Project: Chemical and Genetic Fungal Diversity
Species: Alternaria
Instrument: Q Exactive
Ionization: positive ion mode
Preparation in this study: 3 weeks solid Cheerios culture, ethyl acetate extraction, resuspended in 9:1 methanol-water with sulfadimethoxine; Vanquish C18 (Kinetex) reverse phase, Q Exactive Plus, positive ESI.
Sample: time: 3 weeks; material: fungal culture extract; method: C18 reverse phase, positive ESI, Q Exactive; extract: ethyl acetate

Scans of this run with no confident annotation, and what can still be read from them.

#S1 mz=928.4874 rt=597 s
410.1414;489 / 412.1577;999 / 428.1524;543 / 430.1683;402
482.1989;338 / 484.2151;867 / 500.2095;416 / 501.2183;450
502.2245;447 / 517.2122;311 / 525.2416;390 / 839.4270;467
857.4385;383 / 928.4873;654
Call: No annotation.

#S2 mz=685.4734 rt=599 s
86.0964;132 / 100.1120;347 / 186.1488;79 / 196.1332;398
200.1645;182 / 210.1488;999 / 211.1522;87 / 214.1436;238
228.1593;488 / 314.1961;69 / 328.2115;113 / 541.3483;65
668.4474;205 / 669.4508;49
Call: C35H65N4O9+; most likely C35H61N3O9 as [M+NH4]+. No structure assigned. Class: Peptidomimetics.
Assigned peaks: 86.0964 = C5H12N+ | 100.1120 = C6H14N+ | 186.1488 = C10H20NO2+ | 196.1332 = C11H18NO2+ | 200.1645 = C11H22NO2+ | 210.1488 = C12H20NO2+ | 214.1436 = C11H20NO3+ | 228.1593 = C12H22NO3+ | 314.1961 = C16H28NO5+ | 328.2115 = C17H30NO5+ | 541.3483 = C28H49N2O8+ | 668.4474 = C35H62N3O9+
Chance of each structure for C35H61N3O9 [M+NH4]+: Enniatin A1, CCC(C)C1C(=O)OC(C(C)C)C(=O)N(C)C(C(C)CC)C(=O)OC(C(C)C)C(=O)N(C)C(C(C)C)C(=O)OC(C(C)C)C(=O)N1C (0.10) | CCC(C)C1C(=O)OC(C(C)C)C(=O)N(C)C(CC(C)C)C(=O)OC(C(C)C)C(=O)N(C)C(C(C)C)C(=O)OC(C(C)C)C(=O)N1C (0.03) | none of these (0.87)

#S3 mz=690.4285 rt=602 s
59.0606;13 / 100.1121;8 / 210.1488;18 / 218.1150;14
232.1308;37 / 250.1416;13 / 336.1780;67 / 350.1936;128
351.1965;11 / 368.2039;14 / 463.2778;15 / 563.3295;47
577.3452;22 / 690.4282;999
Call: C35H61N3NaO9+; most likely C35H61N3O9 as [M+Na]+. No structure assigned. Class: Peptidomimetics.
Assigned peaks: 59.0606 = C2H7N2+ | 100.1121 = C6H14N+ | 210.1488 = C12H20NO2+ | 218.1150 = C11H17NNaO2+ | 232.1308 = C12H19NNaO2+ | 250.1416 = C12H21NNaO3+ | 463.2778 = C23H40N2NaO6+ | 563.3295 = C28H48N2NaO8+ | 577.3452 = C29H50N2NaO8+ | 690.4282 = C35H61N3NaO9+ precursor
Chance of each structure for C35H61N3O9 [M+Na]+: Enniatin A1, CCC(C)C1C(=O)OC(C(C)C)C(=O)N(C)C(C(C)CC)C(=O)OC(C(C)C)C(=O)N(C)C(C(C)C)C(=O)OC(C(C)C)C(=O)N1C (0.33) | CCC(C)C1OC(=O)C(C(C)C)N(C)C(=O)C(C(C)C)OC(=O)C(CC(C)C)N(C)C(=O)C(C(C)C)OC(=O)C(C(C)C)N(C)C1=O (0.08) | CCC(C)C1C(=O)OC(C(C)C)C(=O)N(C)C(CC(C)C)C(=O)OC(C(C)C)C(=O)N(C)C(C(C)C)C(=O)OC(C(C)C)C(=O)N1C (0.06) | Enniatin E, CCC(C)C1C(=O)OC(C(C)C)C(=O)N(C)C(C(C)C)C(=O)OC(C(C)C)C(=O)N(C)C(CC(C)C)C(=O)OC(C(C)C)C(=O)N1C (0.05) | none of these (0.48)

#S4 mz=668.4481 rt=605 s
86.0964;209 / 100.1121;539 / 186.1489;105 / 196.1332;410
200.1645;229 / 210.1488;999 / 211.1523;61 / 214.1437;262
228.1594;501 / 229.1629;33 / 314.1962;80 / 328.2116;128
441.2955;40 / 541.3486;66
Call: Tentatively CCC(C)C1C(=O)OC(C(C)C)C(=O)N(C)C(CC(C)C)C(=O)OC(C(C)C)C(=O)N(C)C(C(C)C)C(=O)OC(C(C)C)C(=O)N1C or a related isomer (C35H61N3O9, [M+H]+). Class: Peptidomimetics.
Assigned peaks: 86.0964 = C5H12N+ | 100.1121 = C6H14N+ | 186.1489 = C10H20NO2+ | 196.1332 = C11H18NO2+ | 200.1645 = C11H22NO2+ | 210.1488 = C12H20NO2+ | 214.1437 = C11H20NO3+ | 228.1594 = C12H22NO3+ | 314.1962 = C16H28NO5+ | 328.2116 = C17H30NO5+ | 441.2955 = C23H41N2O6+ | 541.3486 = C28H49N2O8+
Chance of each structure for C35H61N3O9 [M+H]+: Enniatin A1, CCC(C)C1C(=O)OC(C(C)C)C(=O)N(C)C(C(C)CC)C(=O)OC(C(C)C)C(=O)N(C)C(C(C)C)C(=O)OC(C(C)C)C(=O)N1C (0.30) | CCC(C)C1C(=O)OC(C(C)C)C(=O)N(C)C(CC(C)C)C(=O)OC(C(C)C)C(=O)N(C)C(C(C)C)C(=O)OC(C(C)C)C(=O)N1C (0.07) | Enniatin E, CCC(C)C1C(=O)OC(C(C)C)C(=O)N(C)C(C(C)C)C(=O)OC(C(C)C)C(=O)N(C)C(CC(C)C)C(=O)OC(C(C)C)C(=O)N1C (0.04) | CCC(C)C1C(=O)OC(C(C)C)C(=O)N(C)C(C(C)C)C(=O)OC(C(C)C)C(=O)N(C)C(C(C)C)C(=O)OC(CC(C)C)C(=O)N1C (0.03) | none of these (0.56)

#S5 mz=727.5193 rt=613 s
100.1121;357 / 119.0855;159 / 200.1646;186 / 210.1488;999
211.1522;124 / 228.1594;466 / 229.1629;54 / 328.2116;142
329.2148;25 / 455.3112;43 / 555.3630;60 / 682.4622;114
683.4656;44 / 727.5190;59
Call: Tentative composition C38H71N4O9+.
Assigned peaks: 100.1121 = C6H14N+ | 119.0855 = C9H11+ | 200.1646 = C11H22NO2+ | 210.1488 = C12H20NO2+ | 228.1594 = C12H22NO3+ | 328.2116 = C17H30NO5+ | 455.3112 = C24H43N2O6+ | 555.3630 = C29H51N2O8+ | 682.4622 = C36H64N3O9+ | 727.5190 = C38H71N4O9+ precursor

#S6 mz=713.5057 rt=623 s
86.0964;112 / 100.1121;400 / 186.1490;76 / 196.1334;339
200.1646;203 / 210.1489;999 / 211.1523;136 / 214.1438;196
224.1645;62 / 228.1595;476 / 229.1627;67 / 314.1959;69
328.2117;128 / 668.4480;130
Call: Precursor loses C2H7N to 668.4480. Fragments with one fitting formula: 100.1121 C6H14N+, 86.0964 C5H12N+.

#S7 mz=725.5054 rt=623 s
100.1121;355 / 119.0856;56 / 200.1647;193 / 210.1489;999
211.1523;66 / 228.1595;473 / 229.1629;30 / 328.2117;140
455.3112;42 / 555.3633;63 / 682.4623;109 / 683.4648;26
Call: Fragments with one fitting formula: 119.0856 C9H11+, 100.1121 C6H14N+.

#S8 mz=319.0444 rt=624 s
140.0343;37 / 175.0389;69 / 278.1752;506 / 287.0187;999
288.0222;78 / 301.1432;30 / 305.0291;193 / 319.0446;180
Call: C15H11O8+; most likely C15H10O8 as [M+H]+. No structure assigned. This ion alone may not settle the call.
Assigned peaks: 175.0389 = C10H7O3+ | 305.0291 = C14H9O8+ | 319.0446 = C15H11O8+ precursor

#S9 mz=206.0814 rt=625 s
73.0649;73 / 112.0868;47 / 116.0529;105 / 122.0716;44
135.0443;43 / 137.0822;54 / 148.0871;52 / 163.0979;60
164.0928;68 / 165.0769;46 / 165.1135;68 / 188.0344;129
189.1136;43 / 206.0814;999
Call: Fragments with one fitting formula: 148.0871 C8H10N3+, 137.0822 C6H9N4+, 112.0868 C5H10N3+, 73.0649 C4H9O+.

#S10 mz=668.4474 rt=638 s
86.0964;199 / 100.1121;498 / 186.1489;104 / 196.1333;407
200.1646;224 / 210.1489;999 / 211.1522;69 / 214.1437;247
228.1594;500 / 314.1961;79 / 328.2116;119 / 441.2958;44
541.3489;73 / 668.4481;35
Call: Tentatively CCC(C)C1C(=O)OC(C(C)C)C(=O)N(C)C(CC(C)C)C(=O)OC(C(C)C)C(=O)N(C)C(C(C)C)C(=O)OC(C(C)C)C(=O)N1C or a related isomer (C35H61N3O9, [M+H]+).
Assigned peaks: 86.0964 = C5H12N+ | 100.1121 = C6H14N+ | 186.1489 = C10H20NO2+ | 196.1333 = C11H18NO2+ | 200.1646 = C11H22NO2+ | 210.1489 = C12H20NO2+ | 214.1437 = C11H20NO3+ | 228.1594 = C12H22NO3+ | 314.1961 = C16H28NO5+ | 328.2116 = C17H30NO5+ | 441.2958 = C23H41N2O6+ | 541.3489 = C28H49N2O8+ | 668.4481 = C35H62N3O9+ precursor
Chance of each structure for C35H61N3O9 [M+H]+: Enniatin A1, CCC(C)C1C(=O)OC(C(C)C)C(=O)N(C)C(C(C)CC)C(=O)OC(C(C)C)C(=O)N(C)C(C(C)C)C(=O)OC(C(C)C)C(=O)N1C (0.30) | CCC(C)C1C(=O)OC(C(C)C)C(=O)N(C)C(CC(C)C)C(=O)OC(C(C)C)C(=O)N(C)C(C(C)C)C(=O)OC(C(C)C)C(=O)N1C (0.07) | Enniatin E, CCC(C)C1C(=O)OC(C(C)C)C(=O)N(C)C(C(C)C)C(=O)OC(C(C)C)C(=O)N(C)C(CC(C)C)C(=O)OC(C(C)C)C(=O)N1C (0.04) | CCC(C)C1C(=O)OC(C(C)C)C(=O)N(C)C(C(C)C)C(=O)OC(C(C)C)C(=O)N(C)C(C(C)C)C(=O)OC(CC(C)C)C(=O)N1C (0.03) | none of these (0.56)

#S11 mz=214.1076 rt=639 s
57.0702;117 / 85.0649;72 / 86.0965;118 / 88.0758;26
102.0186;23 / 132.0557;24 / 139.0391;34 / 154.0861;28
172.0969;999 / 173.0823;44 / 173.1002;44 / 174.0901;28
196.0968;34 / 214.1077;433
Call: C10H16NO4+; most likely C10H15NO4 as [M+H]+. No structure assigned.
Assigned peaks: 57.0702 = C4H9+ | 85.0649 = C5H9O+ | 86.0965 = C5H12N+ | 172.0969 = C8H14NO3+ | 214.1077 = C10H16NO4+ precursor

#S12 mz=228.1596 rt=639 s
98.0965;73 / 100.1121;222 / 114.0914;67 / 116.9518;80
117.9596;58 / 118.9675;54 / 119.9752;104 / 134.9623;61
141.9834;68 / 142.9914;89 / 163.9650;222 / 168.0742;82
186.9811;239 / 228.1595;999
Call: Composition C12H22NO3+; not identified further. This ion alone may not settle the call.

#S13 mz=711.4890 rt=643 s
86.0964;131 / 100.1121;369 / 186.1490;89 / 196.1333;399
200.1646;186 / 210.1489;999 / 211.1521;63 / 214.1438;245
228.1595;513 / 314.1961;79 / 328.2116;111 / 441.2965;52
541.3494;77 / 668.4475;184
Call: Fragments with one fitting formula: 100.1121 C6H14N+, 86.0964 C5H12N+. Candidate ion formulas, none certain: C37H67N4O9+ (89% of fragment height).

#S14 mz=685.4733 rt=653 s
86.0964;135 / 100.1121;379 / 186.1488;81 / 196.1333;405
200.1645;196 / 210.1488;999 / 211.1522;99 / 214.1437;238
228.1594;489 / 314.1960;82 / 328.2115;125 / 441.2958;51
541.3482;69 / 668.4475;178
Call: C35H65N4O9+; most likely C35H61N3O9 as [M+NH4]+. No structure assigned. Class: Peptidomimetics.
Assigned peaks: 86.0964 = C5H12N+ | 100.1121 = C6H14N+ | 186.1488 = C10H20NO2+ | 196.1333 = C11H18NO2+ | 200.1645 = C11H22NO2+ | 210.1488 = C12H20NO2+ | 214.1437 = C11H20NO3+ | 228.1594 = C12H22NO3+ | 314.1960 = C16H28NO5+ | 328.2115 = C17H30NO5+ | 441.2958 = C23H41N2O6+ | 541.3482 = C28H49N2O8+ | 668.4475 = C35H62N3O9+
Chance of each structure for C35H61N3O9 [M+NH4]+: Enniatin A1, CCC(C)C1C(=O)OC(C(C)C)C(=O)N(C)C(C(C)CC)C(=O)OC(C(C)C)C(=O)N(C)C(C(C)C)C(=O)OC(C(C)C)C(=O)N1C (0.10) | CCC(C)C1C(=O)OC(C(C)C)C(=O)N(C)C(CC(C)C)C(=O)OC(C(C)C)C(=O)N(C)C(C(C)C)C(=O)OC(C(C)C)C(=O)N1C (0.03) | none of these (0.87)

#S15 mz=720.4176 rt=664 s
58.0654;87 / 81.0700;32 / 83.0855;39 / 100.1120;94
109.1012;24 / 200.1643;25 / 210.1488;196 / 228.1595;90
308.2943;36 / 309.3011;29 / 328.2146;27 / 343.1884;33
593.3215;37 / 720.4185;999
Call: Tentative composition C36H63KN3O9+.
Assigned peaks: 58.0654 = C3H8N+ | 81.0700 = C6H9+ | 83.0855 = C6H11+ | 100.1120 = C6H14N+ | 109.1012 = C8H13+ | 200.1643 = C11H22NO2+ | 210.1488 = C12H20NO2+ | 228.1595 = C12H22NO3+ | 308.2943 = C20H38NO+ | 328.2146 = C18H31KN3+ | 343.1884 = C16H32KO5+ | 720.4185 = C36H63KN3O9+ precursor

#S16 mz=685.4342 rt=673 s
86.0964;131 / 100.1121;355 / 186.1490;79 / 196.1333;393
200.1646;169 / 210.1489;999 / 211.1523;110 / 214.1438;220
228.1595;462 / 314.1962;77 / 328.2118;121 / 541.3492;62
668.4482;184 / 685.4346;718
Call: Fragments with one fitting formula: 100.1121 C6H14N+, 86.0964 C5H12N+.

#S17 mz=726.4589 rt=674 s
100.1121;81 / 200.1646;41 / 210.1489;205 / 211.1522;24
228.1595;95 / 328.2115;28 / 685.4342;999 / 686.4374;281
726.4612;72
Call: Fragments with one fitting formula: 100.1121 C6H14N+. Candidate ion formulas, none certain: C42H64NO9+ (86% of fragment height).

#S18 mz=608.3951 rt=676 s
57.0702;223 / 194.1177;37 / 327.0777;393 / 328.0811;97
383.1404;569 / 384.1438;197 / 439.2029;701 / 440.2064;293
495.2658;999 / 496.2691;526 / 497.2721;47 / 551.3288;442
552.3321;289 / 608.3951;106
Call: Precursor loses C4H8 to 552.3321. Fragments with one fitting formula: 57.0702 C4H9+.

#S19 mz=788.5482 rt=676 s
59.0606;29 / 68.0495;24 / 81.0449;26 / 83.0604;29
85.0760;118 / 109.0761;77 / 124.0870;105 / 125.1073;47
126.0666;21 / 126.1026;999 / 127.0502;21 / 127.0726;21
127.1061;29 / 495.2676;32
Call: Fragments with one fitting formula: 126.1026 C6H12N3+, 124.0870 C6H10N3+, 109.0761 C6H9N2+, 85.0760 C4H9N2+.

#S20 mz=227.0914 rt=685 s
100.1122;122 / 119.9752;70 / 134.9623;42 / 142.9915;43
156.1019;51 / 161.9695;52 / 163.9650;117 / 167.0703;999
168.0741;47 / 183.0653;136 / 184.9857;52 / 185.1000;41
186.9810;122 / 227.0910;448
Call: C11H15O5+; most likely C11H14O5 as [M+H]+. No structure assigned.
Assigned peaks: 167.0703 = C9H11O3+ | 183.0653 = C9H11O4+ | 227.0910 = C11H15O5+ precursor

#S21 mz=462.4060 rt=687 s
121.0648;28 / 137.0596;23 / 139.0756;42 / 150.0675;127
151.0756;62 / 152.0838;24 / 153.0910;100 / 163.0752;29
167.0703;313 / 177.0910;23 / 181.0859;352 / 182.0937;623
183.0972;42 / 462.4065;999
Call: Candidate ion formulas, none certain: C26H57NO3P+ (89% of fragment height).

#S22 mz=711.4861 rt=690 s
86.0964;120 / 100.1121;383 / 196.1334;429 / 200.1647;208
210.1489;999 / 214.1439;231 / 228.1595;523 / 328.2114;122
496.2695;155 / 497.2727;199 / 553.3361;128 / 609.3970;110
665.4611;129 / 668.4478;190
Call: Fragments with one fitting formula: 100.1121 C6H14N+, 86.0964 C5H12N+.

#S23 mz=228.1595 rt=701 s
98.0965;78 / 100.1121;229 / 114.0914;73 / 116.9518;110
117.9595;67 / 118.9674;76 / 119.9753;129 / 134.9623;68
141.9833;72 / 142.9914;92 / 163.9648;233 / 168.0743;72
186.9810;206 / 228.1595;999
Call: Tentative composition C12H22NO3+. May be an in-source fragment.

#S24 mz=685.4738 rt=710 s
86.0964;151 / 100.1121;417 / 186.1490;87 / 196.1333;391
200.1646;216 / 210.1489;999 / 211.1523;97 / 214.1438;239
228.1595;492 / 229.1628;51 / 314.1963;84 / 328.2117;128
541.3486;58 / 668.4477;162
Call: C35H65N4O9+; most likely C35H61N3O9 as [M+NH4]+. No structure assigned. Class: Peptidomimetics.
Assigned peaks: 86.0964 = C5H12N+ | 100.1121 = C6H14N+ | 186.1490 = C10H20NO2+ | 196.1333 = C11H18NO2+ | 200.1646 = C11H22NO2+ | 210.1489 = C12H20NO2+ | 214.1438 = C11H20NO3+ | 228.1595 = C12H22NO3+ | 314.1963 = C16H28NO5+ | 328.2117 = C17H30NO5+ | 541.3486 = C28H49N2O8+ | 668.4477 = C35H62N3O9+
Chance of each structure for C35H61N3O9 [M+NH4]+: Enniatin A1, CCC(C)C1C(=O)OC(C(C)C)C(=O)N(C)C(C(C)CC)C(=O)OC(C(C)C)C(=O)N(C)C(C(C)C)C(=O)OC(C(C)C)C(=O)N1C (0.10) | CCC(C)C1C(=O)OC(C(C)C)C(=O)N(C)C(CC(C)C)C(=O)OC(C(C)C)C(=O)N(C)C(C(C)C)C(=O)OC(C(C)C)C(=O)N1C (0.03) | none of these (0.87)

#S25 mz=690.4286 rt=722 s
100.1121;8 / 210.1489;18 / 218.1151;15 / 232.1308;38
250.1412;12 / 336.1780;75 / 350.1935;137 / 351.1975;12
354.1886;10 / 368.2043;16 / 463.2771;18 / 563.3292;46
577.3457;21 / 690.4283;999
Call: C35H61N3NaO9+; most likely C35H61N3O9 as [M+Na]+. No structure assigned.
Assigned peaks: 100.1121 = C6H14N+ | 210.1489 = C12H20NO2+ | 218.1151 = C11H17NNaO2+ | 232.1308 = C12H19NNaO2+ | 250.1412 = C12H21NNaO3+ | 463.2771 = C23H40N2NaO6+ | 563.3292 = C28H48N2NaO8+ | 577.3457 = C29H50N2NaO8+ | 690.4283 = C35H61N3NaO9+ precursor
Chance of each structure for C35H61N3O9 [M+Na]+: Enniatin A1, CCC(C)C1C(=O)OC(C(C)C)C(=O)N(C)C(C(C)CC)C(=O)OC(C(C)C)C(=O)N(C)C(C(C)C)C(=O)OC(C(C)C)C(=O)N1C (0.33) | CCC(C)C1OC(=O)C(C(C)C)N(C)C(=O)C(C(C)C)OC(=O)C(CC(C)C)N(C)C(=O)C(C(C)C)OC(=O)C(C(C)C)N(C)C1=O (0.08) | CCC(C)C1C(=O)OC(C(C)C)C(=O)N(C)C(CC(C)C)C(=O)OC(C(C)C)C(=O)N(C)C(C(C)C)C(=O)OC(C(C)C)C(=O)N1C (0.06) | Enniatin E, CCC(C)C1C(=O)OC(C(C)C)C(=O)N(C)C(C(C)C)C(=O)OC(C(C)C)C(=O)N(C)C(CC(C)C)C(=O)OC(C(C)C)C(=O)N1C (0.05) | none of these (0.48)

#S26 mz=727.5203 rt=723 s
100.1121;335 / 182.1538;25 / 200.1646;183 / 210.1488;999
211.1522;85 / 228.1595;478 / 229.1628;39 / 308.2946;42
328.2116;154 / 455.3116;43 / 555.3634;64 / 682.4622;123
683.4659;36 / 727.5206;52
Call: Tentative composition C38H71N4O9+.
Assigned peaks: 100.1121 = C6H14N+ | 200.1646 = C11H22NO2+ | 210.1488 = C12H20NO2+ | 228.1595 = C12H22NO3+ | 308.2946 = C20H38NO+ | 328.2116 = C17H30NO5+ | 455.3116 = C24H43N2O6+ | 555.3634 = C29H51N2O8+ | 682.4622 = C36H64N3O9+ | 727.5206 = C38H71N4O9+ precursor

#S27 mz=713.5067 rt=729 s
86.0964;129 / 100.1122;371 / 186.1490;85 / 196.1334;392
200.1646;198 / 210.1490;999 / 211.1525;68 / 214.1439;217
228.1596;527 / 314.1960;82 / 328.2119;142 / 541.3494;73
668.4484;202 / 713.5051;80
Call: Precursor loses C2H7N to 668.4484. Fragments with one fitting formula: 100.1122 C6H14N+, 86.0964 C5H12N+. Candidate ion formulas, none certain: C37H69N4O9+ (91% of fragment height).

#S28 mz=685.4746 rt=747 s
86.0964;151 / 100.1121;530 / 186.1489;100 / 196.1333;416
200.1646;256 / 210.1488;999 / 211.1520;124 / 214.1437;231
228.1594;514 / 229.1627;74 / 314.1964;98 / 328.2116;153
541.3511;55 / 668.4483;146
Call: C35H65N4O9+; most likely C35H61N3O9 as [M+NH4]+. No structure assigned. Class: Peptidomimetics.
Assigned peaks: 86.0964 = C5H12N+ | 100.1121 = C6H14N+ | 186.1489 = C10H20NO2+ | 196.1333 = C11H18NO2+ | 200.1646 = C11H22NO2+ | 210.1488 = C12H20NO2+ | 214.1437 = C11H20NO3+ | 228.1594 = C12H22NO3+ | 314.1964 = C16H28NO5+ | 328.2116 = C17H30NO5+ | 541.3511 = C33H49O6+ | 668.4483 = C35H62N3O9+
Chance of each structure for C35H61N3O9 [M+NH4]+: Enniatin A1, CCC(C)C1C(=O)OC(C(C)C)C(=O)N(C)C(C(C)CC)C(=O)OC(C(C)C)C(=O)N(C)C(C(C)C)C(=O)OC(C(C)C)C(=O)N1C (0.10) | CCC(C)C1C(=O)OC(C(C)C)C(=O)N(C)C(CC(C)C)C(=O)OC(C(C)C)C(=O)N(C)C(C(C)C)C(=O)OC(C(C)C)C(=O)N1C (0.03) | none of these (0.87)
